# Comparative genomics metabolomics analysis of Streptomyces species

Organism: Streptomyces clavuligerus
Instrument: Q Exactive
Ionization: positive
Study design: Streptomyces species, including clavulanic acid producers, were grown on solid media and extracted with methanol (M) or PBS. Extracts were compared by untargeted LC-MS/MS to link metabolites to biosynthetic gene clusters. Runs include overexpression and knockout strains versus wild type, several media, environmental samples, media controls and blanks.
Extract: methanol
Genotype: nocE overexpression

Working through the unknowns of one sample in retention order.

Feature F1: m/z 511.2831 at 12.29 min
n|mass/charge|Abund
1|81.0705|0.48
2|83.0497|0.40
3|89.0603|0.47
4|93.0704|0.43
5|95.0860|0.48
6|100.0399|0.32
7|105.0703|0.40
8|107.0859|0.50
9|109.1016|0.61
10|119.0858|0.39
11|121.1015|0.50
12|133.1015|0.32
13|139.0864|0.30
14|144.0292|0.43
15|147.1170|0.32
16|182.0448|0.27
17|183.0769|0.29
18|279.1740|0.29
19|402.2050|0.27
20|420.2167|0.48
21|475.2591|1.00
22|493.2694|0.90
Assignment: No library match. No formula scored well. Low-mass fragments fit 147.1170 C11H15+, 144.0292 C5H6NO4+, 139.0864 C7H11N2O+, 133.1015 C10H13+, 121.1015 C9H13+, 119.0858 C9H11+, 109.1016 C8H13+, 107.0859 C8H11+, 105.0703 C8H9+, 100.0399 C4H6NO2+, 95.0860 C7H11+, 93.0704 C7H9+, 89.0603 C4H9O2+, 83.0497 C5H7O+, 81.0705 C6H9+.

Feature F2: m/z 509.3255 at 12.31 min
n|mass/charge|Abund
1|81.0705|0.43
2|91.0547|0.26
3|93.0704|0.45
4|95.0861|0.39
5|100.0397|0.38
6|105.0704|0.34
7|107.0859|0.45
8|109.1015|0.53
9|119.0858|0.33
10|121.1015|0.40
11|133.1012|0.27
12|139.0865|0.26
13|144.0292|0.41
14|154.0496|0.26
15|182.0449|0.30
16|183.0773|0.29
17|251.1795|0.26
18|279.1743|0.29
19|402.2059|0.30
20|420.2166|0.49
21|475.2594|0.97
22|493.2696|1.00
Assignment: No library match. No formula scored well. Low-mass fragments fit 154.0496 C7H8NO3+, 144.0292 C5H6NO4+, 139.0865 C7H11N2O+, 133.1012 C10H13+, 121.1015 C9H13+, 119.0858 C9H11+, 109.1015 C8H13+, 107.0859 C8H11+, 105.0704 C8H9+, 100.0397 C4H6NO2+, 95.0861 C7H11+, 93.0704 C7H9+, 91.0547 C7H7+, 81.0705 C6H9+.

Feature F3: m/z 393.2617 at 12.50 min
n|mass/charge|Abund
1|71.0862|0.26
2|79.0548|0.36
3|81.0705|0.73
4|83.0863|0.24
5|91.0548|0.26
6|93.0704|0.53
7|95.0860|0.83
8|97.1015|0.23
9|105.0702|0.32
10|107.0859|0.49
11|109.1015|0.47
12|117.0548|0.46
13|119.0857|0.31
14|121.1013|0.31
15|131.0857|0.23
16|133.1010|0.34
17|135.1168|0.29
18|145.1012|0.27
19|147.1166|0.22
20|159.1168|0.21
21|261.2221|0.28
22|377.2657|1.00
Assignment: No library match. No formula scored well. Low-mass fragments fit 159.1168 C12H15+, 147.1166 C11H15+, 145.1012 C11H13+, 135.1168 C10H15+, 133.1010 C10H13+, 131.0857 C10H11+, 121.1013 C9H13+, 119.0857 C9H11+, 117.0548 C5H9O3+, 109.1015 C8H13+, 107.0859 C8H11+, 105.0702 C8H9+, 97.1015 C7H13+, 95.0860 C7H11+, 93.0704 C7H9+, 91.0548 C7H7+, 79.0548 C6H7+.

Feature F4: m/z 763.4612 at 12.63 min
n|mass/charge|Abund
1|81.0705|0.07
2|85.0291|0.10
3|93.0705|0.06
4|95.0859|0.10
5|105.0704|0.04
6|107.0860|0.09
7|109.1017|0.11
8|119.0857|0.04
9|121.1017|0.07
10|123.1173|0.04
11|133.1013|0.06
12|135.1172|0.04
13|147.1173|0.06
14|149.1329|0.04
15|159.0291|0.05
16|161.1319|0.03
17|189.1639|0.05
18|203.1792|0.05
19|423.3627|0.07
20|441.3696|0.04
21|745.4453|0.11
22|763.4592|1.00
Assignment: Best ion formula, uncertain: C42H67O12+. This ion alone may not settle the call. Estimated probability 0.52.
Peak formulas, by exact mass: 81.0705: C6H9+; 85.0291: C4H5O2+; 93.0705: C7H9+; 95.0859: C7H11+; 105.0704: C8H9+; 107.0860: C8H11+; 109.1017: C8H13+; 119.0857: C9H11+; 121.1017: C9H13+; 123.1173: C9H15+; 133.1013: C10H13+; 135.1172: C10H15+; 147.1173: C11H15+; 149.1329: C11H17+; 159.0291: C6H7O5+; 161.1319: C12H17+; 189.1639: C14H21+; 203.1792: C15H23+; 423.3627: C30H47O+; 763.4592: C42H67O12+ precursor

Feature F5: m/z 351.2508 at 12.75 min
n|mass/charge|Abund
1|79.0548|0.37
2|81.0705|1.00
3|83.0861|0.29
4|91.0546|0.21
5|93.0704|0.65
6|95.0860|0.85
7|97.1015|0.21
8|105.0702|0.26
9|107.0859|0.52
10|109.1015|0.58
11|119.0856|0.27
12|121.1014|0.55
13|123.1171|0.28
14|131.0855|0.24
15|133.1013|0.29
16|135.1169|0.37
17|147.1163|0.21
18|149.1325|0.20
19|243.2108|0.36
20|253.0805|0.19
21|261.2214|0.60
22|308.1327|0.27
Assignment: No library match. No formula scored well. Low-mass fragments fit 149.1325 C11H17+, 135.1169 C10H15+, 133.1013 C10H13+, 131.0855 C10H11+, 123.1171 C9H15+, 121.1014 C9H13+, 119.0856 C9H11+, 109.1015 C8H13+, 107.0859 C8H11+, 105.0702 C8H9+, 97.1015 C7H13+, 95.0860 C7H11+, 93.0704 C7H9+, 91.0546 C7H7+, 83.0861 C6H11+, 81.0705 C6H9+, 79.0548 C6H7+.

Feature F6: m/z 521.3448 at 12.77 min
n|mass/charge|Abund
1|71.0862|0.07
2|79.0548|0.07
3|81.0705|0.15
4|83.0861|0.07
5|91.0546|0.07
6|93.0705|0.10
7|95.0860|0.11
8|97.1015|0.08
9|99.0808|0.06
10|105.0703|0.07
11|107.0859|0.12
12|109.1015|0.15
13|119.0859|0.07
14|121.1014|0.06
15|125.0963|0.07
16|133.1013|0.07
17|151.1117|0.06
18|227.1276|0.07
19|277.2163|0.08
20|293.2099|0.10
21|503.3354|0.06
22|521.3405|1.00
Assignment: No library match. No formula scored well. Mass differences fit H2O to 503.3354. Low-mass fragments fit 151.1117 C10H15O+, 133.1013 C10H13+, 125.0963 C8H13O+, 121.1014 C9H13+, 119.0859 C9H11+, 109.1015 C8H13+, 107.0859 C8H11+, 105.0703 C8H9+, 99.0808 C6H11O+, 97.1015 C7H13+, 95.0860 C7H11+, 93.0705 C7H9+, 91.0546 C7H7+, 83.0861 C6H11+, 79.0548 C6H7+.

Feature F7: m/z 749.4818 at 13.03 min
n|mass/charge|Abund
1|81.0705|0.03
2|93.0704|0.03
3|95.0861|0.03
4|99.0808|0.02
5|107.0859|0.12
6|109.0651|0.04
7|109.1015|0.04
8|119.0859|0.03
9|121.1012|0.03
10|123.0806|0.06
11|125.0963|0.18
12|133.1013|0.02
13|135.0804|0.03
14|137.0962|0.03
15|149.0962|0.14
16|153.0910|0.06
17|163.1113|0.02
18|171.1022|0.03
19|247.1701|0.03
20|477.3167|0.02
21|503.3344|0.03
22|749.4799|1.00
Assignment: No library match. Ranked ion formulas (unconfirmed): C40H70NaO11+ (93% of fragment height). Low-mass fragments fit 171.1022 C9H15O3+, 149.0962 C10H13O+, 137.0962 C9H13O+, 135.0804 C9H11O+, 133.1013 C10H13+, 125.0963 C8H13O+, 123.0806 C8H11O+, 121.1012 C9H13+, 119.0859 C9H11+, 109.1015 C8H13+, 109.0651 C7H9O+, 107.0859 C8H11+, 99.0808 C6H11O+, 95.0861 C7H11+, 93.0704 C7H9+, 81.0705 C6H9+.

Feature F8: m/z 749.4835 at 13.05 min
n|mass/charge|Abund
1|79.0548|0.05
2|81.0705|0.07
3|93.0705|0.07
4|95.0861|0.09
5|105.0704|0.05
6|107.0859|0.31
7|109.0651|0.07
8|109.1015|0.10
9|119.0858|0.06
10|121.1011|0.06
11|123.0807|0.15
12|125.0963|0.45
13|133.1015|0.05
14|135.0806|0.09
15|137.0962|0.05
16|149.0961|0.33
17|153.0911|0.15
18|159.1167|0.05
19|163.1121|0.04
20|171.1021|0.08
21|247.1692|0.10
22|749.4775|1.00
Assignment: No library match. Ranked ion formulas (unconfirmed): C42H69O11+ (96% of fragment height). Top candidate: [M+H]+ of C42H68O11. If C42H69O11+: peaks explained: 247.1692 C16H23O2+, 171.1021 C9H15O3+, 163.1121 C11H15O+, 159.1167 C12H15+, 153.0911 C9H13O2+, 149.0961 C10H13O+, 137.0962 C9H13O+, 135.0806 C9H11O+, 133.1015 C10H13+, 125.0963 C8H13O+, 123.0807 C8H11O+, 121.1011 C9H13+, 119.0858 C9H11+, 109.1015 C8H13+, 109.0651 C7H9O+, 107.0859 C8H11+, 105.0704 C8H9+, 95.0861 C7H11+, 93.0705 C7H9+, 81.0705 C6H9+, 79.0548 C6H7+.
